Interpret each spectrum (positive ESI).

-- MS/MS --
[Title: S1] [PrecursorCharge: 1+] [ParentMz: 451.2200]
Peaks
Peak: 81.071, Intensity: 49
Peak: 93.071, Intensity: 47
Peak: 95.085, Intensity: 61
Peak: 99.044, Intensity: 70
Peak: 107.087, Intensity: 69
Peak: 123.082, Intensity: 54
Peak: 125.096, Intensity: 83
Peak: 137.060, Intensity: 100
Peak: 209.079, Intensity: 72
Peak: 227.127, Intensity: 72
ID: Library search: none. No confident formula. Small ions: 107.087 C8H11+, 95.085 C7H11+, 93.071 C7H9+, 81.071 C6H9+. Retention time: 4.1 min.

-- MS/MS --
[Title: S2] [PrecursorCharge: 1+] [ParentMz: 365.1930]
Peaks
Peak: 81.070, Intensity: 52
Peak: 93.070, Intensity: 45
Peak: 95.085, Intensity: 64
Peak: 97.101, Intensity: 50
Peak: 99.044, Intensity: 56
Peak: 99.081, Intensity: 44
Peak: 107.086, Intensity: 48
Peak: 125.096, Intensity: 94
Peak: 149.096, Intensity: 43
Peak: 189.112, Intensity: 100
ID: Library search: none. Candidate ion formulas, none certain: C20H29O6+ (score 0.21, explains 92%). Small ions: 107.086 C8H11+, 97.101 C7H13+, 95.085 C7H11+, 93.070 C7H9+, 81.070 C6H9+. Retention time: 4.1 min.

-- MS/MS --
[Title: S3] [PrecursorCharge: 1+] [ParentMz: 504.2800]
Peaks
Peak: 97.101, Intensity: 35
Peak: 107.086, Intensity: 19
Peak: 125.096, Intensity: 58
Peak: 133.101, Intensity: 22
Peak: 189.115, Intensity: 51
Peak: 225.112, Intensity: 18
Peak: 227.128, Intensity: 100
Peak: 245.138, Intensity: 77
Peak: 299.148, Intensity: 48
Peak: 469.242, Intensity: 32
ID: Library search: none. Candidate ion formulas, none certain: C24H42NO10+ (score 0.47, explains 89%). Mass differences fit H2O + NH3 to 469.242. Small ions: 133.101 C10H13+, 107.086 C8H11+, 97.101 C7H13+. Retention time: 4.1 min.

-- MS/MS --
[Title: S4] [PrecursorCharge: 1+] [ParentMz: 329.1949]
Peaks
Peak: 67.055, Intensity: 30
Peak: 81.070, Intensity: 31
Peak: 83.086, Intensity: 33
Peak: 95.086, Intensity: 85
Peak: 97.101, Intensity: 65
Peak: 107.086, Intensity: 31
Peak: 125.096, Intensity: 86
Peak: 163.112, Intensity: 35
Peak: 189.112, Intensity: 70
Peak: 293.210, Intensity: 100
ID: Ion formula probably C17H29O6+. This ion alone may not settle the call. (p = 0.80). Retention time: 4.1 min.
Assigned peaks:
67.055 C5H7+
81.070 C6H9+
83.086 C6H11+
95.086 C7H11+
97.101 C7H13+
107.086 C8H11+
163.112 C11H15O+
189.112 C9H17O4+

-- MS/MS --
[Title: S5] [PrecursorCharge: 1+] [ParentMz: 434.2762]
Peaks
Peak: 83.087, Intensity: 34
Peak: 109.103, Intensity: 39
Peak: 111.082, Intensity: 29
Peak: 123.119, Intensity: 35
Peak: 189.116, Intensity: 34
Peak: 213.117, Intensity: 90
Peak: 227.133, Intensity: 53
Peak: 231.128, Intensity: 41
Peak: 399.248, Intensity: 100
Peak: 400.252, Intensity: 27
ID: Ion formula probably C21H40NO8+. A better scan would help confirm this. Retention time: 4.1 min.

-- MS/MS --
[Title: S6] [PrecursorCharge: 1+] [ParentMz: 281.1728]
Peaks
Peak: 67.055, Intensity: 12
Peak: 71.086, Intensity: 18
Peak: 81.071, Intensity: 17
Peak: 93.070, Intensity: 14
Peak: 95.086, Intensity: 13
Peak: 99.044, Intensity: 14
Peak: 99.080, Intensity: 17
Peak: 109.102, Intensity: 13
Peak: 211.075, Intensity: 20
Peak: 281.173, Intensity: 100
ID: Ion formula C14H26NaO4+; adduct and structure open. A better scan would help confirm this. (p = 0.91). Retention time: 4.1 min.
Assigned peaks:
67.055 C5H7+
71.086 C5H11+
81.071 C6H9+
93.070 C7H9+
95.086 C7H11+
99.044 C5H7O2+
99.080 C6H11O+
109.102 C8H13+
281.173 C14H26NaO4+ precursor
Ranked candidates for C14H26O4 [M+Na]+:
Tetradecanedioic acid, O=C(O)CCCCCCCCCCCCC(=O)O, p=0.14
none of these, p=0.86

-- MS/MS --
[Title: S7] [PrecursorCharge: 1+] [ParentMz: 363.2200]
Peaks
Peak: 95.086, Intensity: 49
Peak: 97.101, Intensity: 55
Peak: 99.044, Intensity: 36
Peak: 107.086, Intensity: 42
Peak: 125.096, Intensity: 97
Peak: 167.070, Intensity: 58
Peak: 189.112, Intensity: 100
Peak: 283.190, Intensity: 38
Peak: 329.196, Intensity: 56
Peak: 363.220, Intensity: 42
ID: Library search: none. No confident formula. Small ions: 107.086 C8H11+, 97.101 C7H13+, 95.086 C7H11+. Retention time: 4.1 min.

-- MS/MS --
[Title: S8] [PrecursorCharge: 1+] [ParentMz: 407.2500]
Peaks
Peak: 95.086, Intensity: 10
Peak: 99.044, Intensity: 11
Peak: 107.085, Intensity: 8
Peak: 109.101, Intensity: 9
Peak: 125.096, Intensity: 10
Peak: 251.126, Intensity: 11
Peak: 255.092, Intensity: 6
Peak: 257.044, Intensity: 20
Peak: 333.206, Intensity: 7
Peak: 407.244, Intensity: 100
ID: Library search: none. No confident formula. Small ions: 109.101 C8H13+, 107.085 C8H11+, 95.086 C7H11+. Retention time: 4.1 min.

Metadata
Source: Homo sapiens
Instrument: Q Exactive
Preparation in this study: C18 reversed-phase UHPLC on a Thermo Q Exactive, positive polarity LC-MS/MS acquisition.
Material: feces
Method: C18 RP-UHPLC, positive mode, Q Exactive
Title: ONR HumanStudy
